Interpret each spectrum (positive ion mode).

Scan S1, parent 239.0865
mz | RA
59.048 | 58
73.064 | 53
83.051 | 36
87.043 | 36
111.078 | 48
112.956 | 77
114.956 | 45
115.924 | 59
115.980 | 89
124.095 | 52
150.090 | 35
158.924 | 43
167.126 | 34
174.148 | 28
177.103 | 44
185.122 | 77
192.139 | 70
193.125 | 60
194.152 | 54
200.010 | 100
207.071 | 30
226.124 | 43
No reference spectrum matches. No confident formula. By mass alone: 59.048 C3H7O+. tR 13.7 min.

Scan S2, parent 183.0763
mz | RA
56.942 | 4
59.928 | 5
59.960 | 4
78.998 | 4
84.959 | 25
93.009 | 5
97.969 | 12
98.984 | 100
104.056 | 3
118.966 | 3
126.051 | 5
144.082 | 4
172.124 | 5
[M+H]+ of C6H15O4P; best candidate, uncertain: Triethyl phosphate, CCOP(=O)(OCC)OCC. The call may need more than this one scan. tR 13.8 min.
Structure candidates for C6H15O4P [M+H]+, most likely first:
0.54 Triethyl phosphate, CCOP(=O)(OCC)OCC
0.46 other
Peak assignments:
98.984 H4O4P+ (C6H12 lost)

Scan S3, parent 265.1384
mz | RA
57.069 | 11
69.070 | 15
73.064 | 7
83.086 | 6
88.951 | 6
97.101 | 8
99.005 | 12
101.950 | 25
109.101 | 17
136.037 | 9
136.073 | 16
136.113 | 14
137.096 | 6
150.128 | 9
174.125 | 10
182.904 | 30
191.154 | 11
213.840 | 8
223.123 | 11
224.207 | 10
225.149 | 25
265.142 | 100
Tentative composition C13H22NaO4+. A better scan would help confirm this. tR 13.8 min.

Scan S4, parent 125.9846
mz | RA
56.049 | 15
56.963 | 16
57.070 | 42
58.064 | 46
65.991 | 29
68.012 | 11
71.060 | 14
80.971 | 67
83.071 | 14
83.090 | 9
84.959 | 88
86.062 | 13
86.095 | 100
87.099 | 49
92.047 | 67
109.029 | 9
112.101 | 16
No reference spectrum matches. No confident formula. tR 13.5 min.

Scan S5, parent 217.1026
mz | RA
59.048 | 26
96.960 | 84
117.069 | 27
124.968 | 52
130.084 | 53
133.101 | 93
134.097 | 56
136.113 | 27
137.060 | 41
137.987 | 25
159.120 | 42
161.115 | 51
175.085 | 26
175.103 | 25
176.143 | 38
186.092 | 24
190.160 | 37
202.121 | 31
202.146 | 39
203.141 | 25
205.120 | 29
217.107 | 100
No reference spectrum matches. No confident formula. By mass alone: 133.101 C10H13+, 117.069 C9H9+. tR 13.6 min.

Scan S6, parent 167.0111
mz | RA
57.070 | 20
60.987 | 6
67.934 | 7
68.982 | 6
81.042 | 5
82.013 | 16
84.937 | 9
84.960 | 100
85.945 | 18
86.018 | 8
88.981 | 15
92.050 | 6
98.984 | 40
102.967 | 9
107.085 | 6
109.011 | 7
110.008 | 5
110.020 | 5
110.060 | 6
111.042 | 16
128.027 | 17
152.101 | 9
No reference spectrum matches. No confident formula. tR 13.5 min.

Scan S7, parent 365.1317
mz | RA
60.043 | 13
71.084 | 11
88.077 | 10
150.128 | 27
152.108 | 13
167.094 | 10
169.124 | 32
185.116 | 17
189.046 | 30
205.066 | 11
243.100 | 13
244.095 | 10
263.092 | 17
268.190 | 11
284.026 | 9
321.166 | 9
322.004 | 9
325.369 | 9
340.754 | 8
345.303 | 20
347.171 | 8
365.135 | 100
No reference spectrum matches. No confident formula. By mass alone: 150.128 C10H16N+. tR 13.9 min.

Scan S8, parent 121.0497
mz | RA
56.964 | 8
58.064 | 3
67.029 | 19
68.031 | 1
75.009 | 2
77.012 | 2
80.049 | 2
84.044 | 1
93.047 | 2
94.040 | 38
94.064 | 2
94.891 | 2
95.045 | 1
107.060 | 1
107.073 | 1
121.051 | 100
C5H5N4+; most likely C5H4N4 as [M+H]+. No structure assigned. The call may need more than this one scan. tR 13.6 min.
Structure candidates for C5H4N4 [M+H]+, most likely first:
0.51 Purine, c1ncc2nc[nH]c2n1
0.49 other
Peak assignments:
67.029 C3H3N2+ (C2H2N2 lost)
94.040 C4H4N3+ (HCN lost)
121.051 C5H5N4+ precursor

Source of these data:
Source: Streptomyces sp.
Preparation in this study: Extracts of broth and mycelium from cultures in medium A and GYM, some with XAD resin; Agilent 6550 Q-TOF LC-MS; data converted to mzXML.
Material: mycelium
Strain: CBMAI 2043
Medium: GYM
Project: Endophytic Streptomyces sp. CBMAI 2043
